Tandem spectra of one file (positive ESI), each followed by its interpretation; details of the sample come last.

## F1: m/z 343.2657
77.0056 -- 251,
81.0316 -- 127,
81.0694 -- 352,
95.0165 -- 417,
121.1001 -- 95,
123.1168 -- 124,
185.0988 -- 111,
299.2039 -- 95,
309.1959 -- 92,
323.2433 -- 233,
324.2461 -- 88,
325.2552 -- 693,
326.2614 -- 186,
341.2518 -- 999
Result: Mass differences fit H2O to 325.2552. Low-mass fragments fit 123.1168 C9H15+. Candidate ion formulas, none certain: C20H39O2S+ 0.10. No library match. Retention time: 7.6 min.

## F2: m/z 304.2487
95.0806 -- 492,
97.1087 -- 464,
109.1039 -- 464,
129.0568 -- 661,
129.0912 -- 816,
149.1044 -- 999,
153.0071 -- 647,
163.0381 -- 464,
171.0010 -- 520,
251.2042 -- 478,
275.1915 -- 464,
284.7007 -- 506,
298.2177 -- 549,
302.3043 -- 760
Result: Tentative composition C16H34NO4+. Much of the strong signal is not assigned to this ion. Retention time: 7.6 min.

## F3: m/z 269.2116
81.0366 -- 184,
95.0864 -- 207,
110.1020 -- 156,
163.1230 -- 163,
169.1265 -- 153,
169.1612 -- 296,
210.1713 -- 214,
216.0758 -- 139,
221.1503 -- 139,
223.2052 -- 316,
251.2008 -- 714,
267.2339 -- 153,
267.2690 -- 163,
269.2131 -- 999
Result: Composition C16H29O3+; not identified further. Retention time: 7.6 min.

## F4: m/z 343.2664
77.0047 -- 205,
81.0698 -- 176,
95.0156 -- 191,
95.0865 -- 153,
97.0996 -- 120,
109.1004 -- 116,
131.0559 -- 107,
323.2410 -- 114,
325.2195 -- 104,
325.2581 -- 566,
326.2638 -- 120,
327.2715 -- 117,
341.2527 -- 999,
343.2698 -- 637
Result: Low-mass fragments fit 95.0865 C7H11+, 81.0698 C6H9+. Candidate ion formulas, none certain: C20H39O2S+ 0.19. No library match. Retention time: 7.5 min.

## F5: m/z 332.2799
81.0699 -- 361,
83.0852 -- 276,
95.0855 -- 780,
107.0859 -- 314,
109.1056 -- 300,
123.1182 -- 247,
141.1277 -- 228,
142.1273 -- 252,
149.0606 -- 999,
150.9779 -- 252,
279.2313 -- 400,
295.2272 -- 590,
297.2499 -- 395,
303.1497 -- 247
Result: Tentative composition C18H38NO4+. Retention time: 7.6 min.

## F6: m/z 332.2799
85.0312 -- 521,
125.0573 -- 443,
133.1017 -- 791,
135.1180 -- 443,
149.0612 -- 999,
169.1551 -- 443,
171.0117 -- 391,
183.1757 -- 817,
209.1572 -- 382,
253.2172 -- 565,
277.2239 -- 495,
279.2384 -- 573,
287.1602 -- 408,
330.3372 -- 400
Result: Tentative composition C18H38NO4+. Much of the strong signal is not assigned to this ion. Retention time: 7.6 min.

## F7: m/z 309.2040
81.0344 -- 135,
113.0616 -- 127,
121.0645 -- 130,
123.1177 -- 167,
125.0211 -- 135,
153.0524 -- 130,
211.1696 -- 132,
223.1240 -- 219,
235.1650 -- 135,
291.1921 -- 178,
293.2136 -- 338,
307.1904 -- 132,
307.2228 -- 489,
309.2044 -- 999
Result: Mass differences fit H2O to 291.1921. Low-mass fragments fit 123.1177 C9H15+, 81.0344 C5H5O+. Formula: undetermined. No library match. Retention time: 7.5 min.

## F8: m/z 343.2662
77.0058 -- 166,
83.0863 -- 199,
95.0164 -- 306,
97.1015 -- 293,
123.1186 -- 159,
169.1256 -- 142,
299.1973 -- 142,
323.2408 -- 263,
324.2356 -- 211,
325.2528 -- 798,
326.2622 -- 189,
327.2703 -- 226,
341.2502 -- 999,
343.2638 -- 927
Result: Low-mass fragments fit 97.1015 C7H13+, 83.0863 C6H11+. Formula: undetermined. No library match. Retention time: 7.6 min.

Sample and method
Instrument: maXis
Study design: Metabolomics of a mouse model of autism induced by maternal immune stimulation (poly I:C) in pregnant mice, with offspring or dams carrying or not Streptococcus colonization. Many tissues and biofluids (feces, brain, liver, placenta, intestine, serum, urine) were sampled.
Run type: blank
Title: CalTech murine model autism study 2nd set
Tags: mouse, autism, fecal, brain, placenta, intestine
